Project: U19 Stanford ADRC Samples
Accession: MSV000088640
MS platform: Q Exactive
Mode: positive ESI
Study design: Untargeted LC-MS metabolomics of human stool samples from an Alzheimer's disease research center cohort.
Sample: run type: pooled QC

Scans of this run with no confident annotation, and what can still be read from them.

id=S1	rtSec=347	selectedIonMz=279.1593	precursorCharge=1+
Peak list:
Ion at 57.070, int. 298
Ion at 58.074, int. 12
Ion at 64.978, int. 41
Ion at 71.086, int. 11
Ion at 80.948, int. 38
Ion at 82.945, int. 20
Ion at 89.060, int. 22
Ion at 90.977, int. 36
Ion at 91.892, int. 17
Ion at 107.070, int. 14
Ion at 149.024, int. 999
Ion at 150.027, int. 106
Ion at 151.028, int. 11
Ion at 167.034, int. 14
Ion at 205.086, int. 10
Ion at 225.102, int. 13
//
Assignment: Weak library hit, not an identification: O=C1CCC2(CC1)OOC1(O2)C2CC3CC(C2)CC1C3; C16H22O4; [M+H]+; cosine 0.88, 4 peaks. Formula candidates: C16H23O4+, score 0.74. If right, neutral C16H22O4, [M+H]+. Under C16H23O4+: fragments: 149.024 C8H5O3+, 57.070 C4H9+.

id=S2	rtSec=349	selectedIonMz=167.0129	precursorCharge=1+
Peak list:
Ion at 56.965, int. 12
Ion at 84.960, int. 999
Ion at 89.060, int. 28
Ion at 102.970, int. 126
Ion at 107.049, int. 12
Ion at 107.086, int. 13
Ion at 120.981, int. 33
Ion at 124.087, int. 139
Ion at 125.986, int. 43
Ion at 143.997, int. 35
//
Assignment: Likely inorganic or metal-containing ion.

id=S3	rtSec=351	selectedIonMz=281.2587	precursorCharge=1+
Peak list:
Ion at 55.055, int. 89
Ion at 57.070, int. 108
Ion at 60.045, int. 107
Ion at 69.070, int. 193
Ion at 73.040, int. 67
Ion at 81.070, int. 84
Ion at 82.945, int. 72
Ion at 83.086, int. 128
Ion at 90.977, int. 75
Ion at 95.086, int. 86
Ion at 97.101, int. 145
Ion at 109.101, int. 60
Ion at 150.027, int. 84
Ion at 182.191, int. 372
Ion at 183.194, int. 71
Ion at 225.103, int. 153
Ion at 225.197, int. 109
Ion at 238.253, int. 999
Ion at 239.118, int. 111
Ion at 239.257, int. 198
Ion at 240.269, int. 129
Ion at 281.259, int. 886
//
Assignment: C17H33N2O+; most likely C17H32N2O as [M+H]+. No structure assigned.
Assigned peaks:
- m/z 55.055 C4H7+
- m/z 57.070 C4H9+
- m/z 60.045 C2H6NO+
- m/z 69.070 C5H9+
- m/z 73.040 C2H5N2O+
- m/z 81.070 C6H9+
- m/z 83.086 C6H11+
- m/z 95.086 C7H11+
- m/z 97.101 C7H13+
- m/z 109.101 C8H13+
- m/z 182.191 C12H24N+ loss of C5H9NO
- m/z 225.197 C13H25N2O+ loss of C4H8
- m/z 238.253 C16H32N+ loss of HNCO
- m/z 281.259 C17H33N2O+ (precursor)

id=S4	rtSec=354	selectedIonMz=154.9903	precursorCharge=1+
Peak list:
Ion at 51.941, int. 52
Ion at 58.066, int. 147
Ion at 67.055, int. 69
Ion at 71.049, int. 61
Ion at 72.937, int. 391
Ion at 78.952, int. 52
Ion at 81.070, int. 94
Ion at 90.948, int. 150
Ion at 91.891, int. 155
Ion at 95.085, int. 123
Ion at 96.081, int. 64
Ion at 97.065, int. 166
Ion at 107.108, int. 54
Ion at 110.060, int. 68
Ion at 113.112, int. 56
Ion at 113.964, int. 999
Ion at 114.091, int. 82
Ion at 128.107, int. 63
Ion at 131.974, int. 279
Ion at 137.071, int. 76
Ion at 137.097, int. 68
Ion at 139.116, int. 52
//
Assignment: Probably not a sample metabolite as such: iron adduct ion, FeC4H7N2O+.

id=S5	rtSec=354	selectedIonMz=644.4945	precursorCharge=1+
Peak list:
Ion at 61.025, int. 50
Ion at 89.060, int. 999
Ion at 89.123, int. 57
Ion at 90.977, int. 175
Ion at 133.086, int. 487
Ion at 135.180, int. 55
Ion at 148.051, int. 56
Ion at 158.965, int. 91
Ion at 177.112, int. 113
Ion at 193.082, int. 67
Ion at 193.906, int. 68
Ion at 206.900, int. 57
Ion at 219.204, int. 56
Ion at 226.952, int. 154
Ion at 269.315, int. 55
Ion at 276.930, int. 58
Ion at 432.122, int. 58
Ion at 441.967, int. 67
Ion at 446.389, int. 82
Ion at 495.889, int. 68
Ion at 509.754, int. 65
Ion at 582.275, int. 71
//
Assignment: C32H70NO11+; most likely C32H66O11 as [M+NH4]+. No structure assigned. This scan alone may not settle the call.
Assigned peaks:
- m/z 89.060 C4H9O2+
- m/z 133.086 C6H13O3+
- m/z 177.112 C8H17O4+
Structure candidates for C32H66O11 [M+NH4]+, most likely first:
- CCCCCCCCCCCCOCCOCCOCCOCCOCCOCCOCCOCCOCCOCCO 30%
- CC(C)CC(C)CC(CC(C)C)OCCOCCOCCOCCOCCOCCOCCOCCOCCOCCO 5%
- CCCCCCCCCCC(C)OCCOCCOCCOCCOCCOCCOCCOCCOCCOCCO (in silico) 3%
- not listed 62%

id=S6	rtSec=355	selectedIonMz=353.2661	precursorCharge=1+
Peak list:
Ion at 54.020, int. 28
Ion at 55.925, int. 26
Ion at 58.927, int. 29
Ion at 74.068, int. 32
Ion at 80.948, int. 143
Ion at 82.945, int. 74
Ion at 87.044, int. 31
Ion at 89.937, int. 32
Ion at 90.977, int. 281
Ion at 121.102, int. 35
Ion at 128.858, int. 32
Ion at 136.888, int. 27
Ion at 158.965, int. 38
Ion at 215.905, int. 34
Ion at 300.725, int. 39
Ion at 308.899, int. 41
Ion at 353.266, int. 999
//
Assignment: Fragments with one fitting formula: 121.102 C9H13+, 87.044 C4H7O2+.

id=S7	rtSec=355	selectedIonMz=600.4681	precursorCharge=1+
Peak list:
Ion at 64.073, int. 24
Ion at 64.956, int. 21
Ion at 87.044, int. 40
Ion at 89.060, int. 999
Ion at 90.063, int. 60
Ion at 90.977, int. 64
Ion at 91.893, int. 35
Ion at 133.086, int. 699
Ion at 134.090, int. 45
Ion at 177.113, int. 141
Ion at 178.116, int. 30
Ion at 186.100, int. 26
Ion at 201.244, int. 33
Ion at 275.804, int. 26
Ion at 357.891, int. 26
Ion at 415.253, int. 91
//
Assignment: [M+NH4]+ of C30H62O10; probably Polidocanol, CCCCCCCCCCCCOCCOCCOCCOCCOCCOCCOCCOCCOCCO or a near isomer. Likely class: Organooxygen compounds.
Assigned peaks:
- m/z 89.060 C4H9O2+
- m/z 133.086 C6H13O3+
- m/z 177.113 C8H17O4+
- m/z 415.253 C18H39O10+
Structure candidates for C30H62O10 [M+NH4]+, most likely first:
- Polidocanol, CCCCCCCCCCCCOCCOCCOCCOCCOCCOCCOCCOCCOCCO 84%
- not listed 16%

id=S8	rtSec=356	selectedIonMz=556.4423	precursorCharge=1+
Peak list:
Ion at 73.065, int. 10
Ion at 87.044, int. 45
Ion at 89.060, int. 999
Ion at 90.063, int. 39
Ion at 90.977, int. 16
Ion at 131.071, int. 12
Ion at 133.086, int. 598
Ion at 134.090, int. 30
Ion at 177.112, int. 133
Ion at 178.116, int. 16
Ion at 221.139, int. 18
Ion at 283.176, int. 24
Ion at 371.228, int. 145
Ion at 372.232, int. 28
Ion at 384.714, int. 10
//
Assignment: [M+NH4]+ of C28H58O9; probably Octaethylene glycol monododecyl ether, CCCCCCCCCCCCOCCOCCOCCOCCOCCOCCOCCOCCO or a near isomer.
Assigned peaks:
- m/z 87.044 C4H7O2+
- m/z 89.060 C4H9O2+
- m/z 133.086 C6H13O3+
- m/z 177.112 C8H17O4+
- m/z 371.228 C16H35O9+
Structure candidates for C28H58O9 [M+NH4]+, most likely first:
- Octaethylene glycol monododecyl ether, CCCCCCCCCCCCOCCOCCOCCOCCOCCOCCOCCOCCO 74%
- not listed 26%

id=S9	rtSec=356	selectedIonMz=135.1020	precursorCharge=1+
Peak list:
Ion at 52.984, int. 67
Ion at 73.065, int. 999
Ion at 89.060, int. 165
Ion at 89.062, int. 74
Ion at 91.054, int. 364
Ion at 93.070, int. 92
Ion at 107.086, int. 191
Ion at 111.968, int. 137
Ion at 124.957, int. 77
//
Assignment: Likely 2-(2-Ethoxyethoxy)ethanol, CCOCCOCCO (C6H14O3, [M+H]+). Likely class: Organooxygen compounds.
Assigned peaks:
- m/z 73.065 C4H9O+ loss of C2H6O2
- m/z 89.060 C4H9O2+ loss of C2H6O
Structure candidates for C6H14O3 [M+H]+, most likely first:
- 2-(2-Ethoxyethoxy)ethanol, CCOCCOCCO 81%
- not listed 19%

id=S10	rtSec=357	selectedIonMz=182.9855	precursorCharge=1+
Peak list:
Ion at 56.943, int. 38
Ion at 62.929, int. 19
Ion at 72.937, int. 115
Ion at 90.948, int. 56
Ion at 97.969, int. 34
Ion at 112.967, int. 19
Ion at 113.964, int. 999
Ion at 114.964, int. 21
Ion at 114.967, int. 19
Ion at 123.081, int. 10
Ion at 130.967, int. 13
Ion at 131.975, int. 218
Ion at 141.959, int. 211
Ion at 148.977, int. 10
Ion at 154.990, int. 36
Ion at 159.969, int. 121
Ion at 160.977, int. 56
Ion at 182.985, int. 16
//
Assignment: Likely inorganic or metal-containing ion.

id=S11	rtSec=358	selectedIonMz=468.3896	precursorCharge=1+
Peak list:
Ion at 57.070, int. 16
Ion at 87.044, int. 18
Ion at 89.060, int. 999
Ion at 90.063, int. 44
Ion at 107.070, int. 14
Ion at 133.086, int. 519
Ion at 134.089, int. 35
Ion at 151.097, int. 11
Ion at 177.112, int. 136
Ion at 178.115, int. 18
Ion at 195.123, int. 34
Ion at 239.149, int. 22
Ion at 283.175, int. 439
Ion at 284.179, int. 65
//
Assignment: C24H54NO7+; most likely C24H50O7 as [M+NH4]+. No structure assigned. Likely class: Organooxygen compounds.
Assigned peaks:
- m/z 283.175 C12H27O7+
Structure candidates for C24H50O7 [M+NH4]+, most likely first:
- Hexaethylene glycol monododecyl ether, CCCCCCCCCCCCOCCOCCOCCOCCOCCOCCO 38%
- CCCCCCCCCCC(C)OCCOCCOCCOCCOCCOCCO (in silico) 5%
- not listed 57%

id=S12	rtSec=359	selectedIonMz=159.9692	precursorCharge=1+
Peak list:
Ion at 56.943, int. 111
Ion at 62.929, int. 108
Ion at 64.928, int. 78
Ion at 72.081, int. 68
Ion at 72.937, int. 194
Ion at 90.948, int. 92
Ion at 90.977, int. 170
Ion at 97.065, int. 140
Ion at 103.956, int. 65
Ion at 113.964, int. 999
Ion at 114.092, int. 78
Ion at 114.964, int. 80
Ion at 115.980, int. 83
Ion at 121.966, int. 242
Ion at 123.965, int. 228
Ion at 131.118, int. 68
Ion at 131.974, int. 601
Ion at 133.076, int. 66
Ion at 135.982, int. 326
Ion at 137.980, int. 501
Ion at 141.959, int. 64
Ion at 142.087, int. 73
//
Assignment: Likely inorganic or metal-containing ion.

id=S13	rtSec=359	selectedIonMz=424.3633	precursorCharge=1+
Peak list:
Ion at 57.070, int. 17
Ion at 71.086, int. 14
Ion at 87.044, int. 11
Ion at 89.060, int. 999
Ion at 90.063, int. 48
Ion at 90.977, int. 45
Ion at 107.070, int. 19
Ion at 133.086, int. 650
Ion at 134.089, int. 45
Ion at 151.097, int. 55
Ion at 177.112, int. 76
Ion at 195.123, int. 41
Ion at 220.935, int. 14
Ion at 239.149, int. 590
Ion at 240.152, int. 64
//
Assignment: [M+NH4]+ of C22H46O6; probably Laureth-5, CCCCCCCCCCCCOCCOCCOCCOCCOCCO or a near isomer. Likely class: Organooxygen compounds.
Assigned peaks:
- m/z 151.097 C6H15O4+
- m/z 195.123 C8H19O5+
- m/z 239.149 C10H23O6+
Structure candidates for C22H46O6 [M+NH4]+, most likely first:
- Laureth-5, CCCCCCCCCCCCOCCOCCOCCOCCOCCO 49%
- CCCCCCCCCCC(C)OCCOCCOCCOCCOCCO 17%
- CCCCCCCCCC(CC)OCCOCCOCCOCCOCCO 9%
- CCCCCCCC(CCCC)OCCOCCOCCOCCOCCO 4%
- not listed 21%

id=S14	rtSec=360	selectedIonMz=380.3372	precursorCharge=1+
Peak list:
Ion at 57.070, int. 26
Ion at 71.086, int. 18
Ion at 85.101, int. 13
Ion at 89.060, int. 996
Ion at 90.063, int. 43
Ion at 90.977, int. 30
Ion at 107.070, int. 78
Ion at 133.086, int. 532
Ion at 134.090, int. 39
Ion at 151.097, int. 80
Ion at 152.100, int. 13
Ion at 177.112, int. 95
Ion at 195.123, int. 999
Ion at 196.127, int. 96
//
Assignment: [M+NH4]+ of C20H42O5; a weak lead is 3,6,9,12-Tetraoxatetracosan-1-ol, CCCCCCCCCCCCOCCOCCOCCOCCO or something close to it. Likely class: Organooxygen compounds.
Assigned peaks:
- m/z 107.070 C4H11O3+
- m/z 151.097 C6H15O4+
- m/z 195.123 C8H19O5+
Structure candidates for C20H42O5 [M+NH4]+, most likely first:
- 3,6,9,12-Tetraoxatetracosan-1-ol, CCCCCCCCCCCCOCCOCCOCCOCCO 69%
- 2-[2-[2-(2-dodecan-2-yloxyethoxy)ethoxy]ethoxy]ethanol, CCCCCCCCCCC(C)OCCOCCOCCOCCO 9%
- 2-[2-[2-(2-dodecan-3-yloxyethoxy)ethoxy]ethoxy]ethanol, CCCCCCCCCC(CC)OCCOCCOCCOCCO 6%
- not listed 16%

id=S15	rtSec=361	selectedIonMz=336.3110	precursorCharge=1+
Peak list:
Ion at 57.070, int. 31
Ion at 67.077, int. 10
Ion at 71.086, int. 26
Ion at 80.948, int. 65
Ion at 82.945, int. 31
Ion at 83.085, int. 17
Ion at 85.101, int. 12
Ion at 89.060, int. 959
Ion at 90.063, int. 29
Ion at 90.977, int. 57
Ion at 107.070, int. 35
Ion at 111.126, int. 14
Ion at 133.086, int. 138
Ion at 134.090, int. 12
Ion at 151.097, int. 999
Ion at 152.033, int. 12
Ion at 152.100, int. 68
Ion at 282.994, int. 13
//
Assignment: [M+NH4]+ of C18H38O4; probably Triethylene Glycol Monododecyl Ether, CCCCCCCCCCCCOCCOCCOCCO or a near isomer. Likely class: Organooxygen compounds.
Assigned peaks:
- m/z 151.097 C6H15O4+
Structure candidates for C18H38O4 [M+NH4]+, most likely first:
- Triethylene Glycol Monododecyl Ether, CCCCCCCCCCCCOCCOCCOCCO 78%
- 2-[2-(2-dodecan-2-yloxyethoxy)ethoxy]ethanol, CCCCCCCCCCC(C)OCCOCCOCCO 5%
- 2-[2-(2-dodecan-3-yloxyethoxy)ethoxy]ethanol, CCCCCCCCCC(CC)OCCOCCOCCO 4%
- not listed 13%

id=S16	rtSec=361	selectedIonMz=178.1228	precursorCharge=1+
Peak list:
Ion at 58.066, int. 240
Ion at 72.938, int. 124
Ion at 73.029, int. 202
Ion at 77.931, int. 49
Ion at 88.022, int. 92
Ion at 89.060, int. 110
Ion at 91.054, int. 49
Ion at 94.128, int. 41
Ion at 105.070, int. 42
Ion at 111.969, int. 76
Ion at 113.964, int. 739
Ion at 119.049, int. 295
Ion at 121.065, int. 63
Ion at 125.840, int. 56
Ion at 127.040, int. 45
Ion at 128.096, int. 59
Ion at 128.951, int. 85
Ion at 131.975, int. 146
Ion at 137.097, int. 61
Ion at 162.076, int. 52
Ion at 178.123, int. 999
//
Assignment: Best ion formula, uncertain: C11H16NO+.

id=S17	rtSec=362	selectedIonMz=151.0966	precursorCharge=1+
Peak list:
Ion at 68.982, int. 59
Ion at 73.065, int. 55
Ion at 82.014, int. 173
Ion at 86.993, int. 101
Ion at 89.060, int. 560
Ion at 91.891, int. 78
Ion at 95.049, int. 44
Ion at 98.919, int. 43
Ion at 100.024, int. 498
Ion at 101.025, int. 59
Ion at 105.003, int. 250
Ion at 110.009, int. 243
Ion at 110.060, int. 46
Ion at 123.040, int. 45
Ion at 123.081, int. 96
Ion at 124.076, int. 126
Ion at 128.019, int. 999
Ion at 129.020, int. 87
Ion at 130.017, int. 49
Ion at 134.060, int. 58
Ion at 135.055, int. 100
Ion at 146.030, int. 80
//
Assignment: Composition C6H15O4+; not identified further. Some main peaks are unassigned, so the spectrum may be mixed.

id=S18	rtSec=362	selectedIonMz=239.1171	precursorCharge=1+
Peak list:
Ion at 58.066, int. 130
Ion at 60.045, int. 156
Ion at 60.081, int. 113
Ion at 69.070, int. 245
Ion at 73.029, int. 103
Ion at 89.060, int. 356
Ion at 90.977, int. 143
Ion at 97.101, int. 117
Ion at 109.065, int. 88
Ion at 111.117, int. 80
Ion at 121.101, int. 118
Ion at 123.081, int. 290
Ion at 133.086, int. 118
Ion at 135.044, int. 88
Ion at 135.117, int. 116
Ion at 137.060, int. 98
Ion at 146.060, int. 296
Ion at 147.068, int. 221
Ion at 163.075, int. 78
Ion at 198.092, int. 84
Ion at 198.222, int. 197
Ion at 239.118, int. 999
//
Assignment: Best ion formula, uncertain: C15H15N2O+. The call may need more than this one scan.

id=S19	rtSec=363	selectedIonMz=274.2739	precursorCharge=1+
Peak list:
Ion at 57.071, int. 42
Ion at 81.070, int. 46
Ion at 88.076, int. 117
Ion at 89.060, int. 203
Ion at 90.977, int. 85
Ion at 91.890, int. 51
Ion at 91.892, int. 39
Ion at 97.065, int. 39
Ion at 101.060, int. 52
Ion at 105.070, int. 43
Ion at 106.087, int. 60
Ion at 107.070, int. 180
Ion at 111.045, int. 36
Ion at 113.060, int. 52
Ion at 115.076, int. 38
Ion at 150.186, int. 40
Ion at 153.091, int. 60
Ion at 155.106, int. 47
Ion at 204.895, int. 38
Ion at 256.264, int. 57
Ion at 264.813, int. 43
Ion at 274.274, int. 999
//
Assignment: Composition C16H36NO2+; not identified further.

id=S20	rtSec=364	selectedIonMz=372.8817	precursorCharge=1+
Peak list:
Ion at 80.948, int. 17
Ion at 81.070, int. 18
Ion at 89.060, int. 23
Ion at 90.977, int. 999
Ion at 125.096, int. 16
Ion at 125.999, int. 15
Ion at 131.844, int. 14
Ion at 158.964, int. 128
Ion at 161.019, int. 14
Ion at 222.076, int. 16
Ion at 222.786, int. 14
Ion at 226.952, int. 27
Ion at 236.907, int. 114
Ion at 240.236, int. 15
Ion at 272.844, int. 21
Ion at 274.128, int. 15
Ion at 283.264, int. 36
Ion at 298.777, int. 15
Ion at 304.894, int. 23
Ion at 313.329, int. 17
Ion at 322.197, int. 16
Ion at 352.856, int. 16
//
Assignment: Likely inorganic or metal-containing ion.

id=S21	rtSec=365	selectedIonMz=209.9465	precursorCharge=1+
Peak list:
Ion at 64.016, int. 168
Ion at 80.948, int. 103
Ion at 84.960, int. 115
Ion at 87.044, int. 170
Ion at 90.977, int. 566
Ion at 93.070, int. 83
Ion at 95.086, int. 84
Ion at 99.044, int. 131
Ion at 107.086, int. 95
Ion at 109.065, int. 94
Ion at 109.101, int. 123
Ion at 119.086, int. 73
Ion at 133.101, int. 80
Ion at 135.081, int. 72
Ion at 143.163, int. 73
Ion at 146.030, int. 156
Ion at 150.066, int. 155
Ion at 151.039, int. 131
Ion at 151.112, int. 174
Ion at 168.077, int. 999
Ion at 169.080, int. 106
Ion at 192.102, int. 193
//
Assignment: Unassigned.

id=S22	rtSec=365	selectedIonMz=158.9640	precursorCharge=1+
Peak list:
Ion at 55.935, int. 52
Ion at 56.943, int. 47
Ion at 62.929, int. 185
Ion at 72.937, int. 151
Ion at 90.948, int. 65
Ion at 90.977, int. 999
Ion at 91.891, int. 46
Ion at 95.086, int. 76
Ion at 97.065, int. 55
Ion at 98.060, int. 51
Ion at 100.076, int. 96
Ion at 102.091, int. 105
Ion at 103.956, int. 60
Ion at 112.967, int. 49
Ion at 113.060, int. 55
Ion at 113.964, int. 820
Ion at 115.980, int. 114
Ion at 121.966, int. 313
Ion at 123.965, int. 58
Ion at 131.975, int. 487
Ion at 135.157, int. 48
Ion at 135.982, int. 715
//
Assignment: Likely inorganic or metal-containing ion.
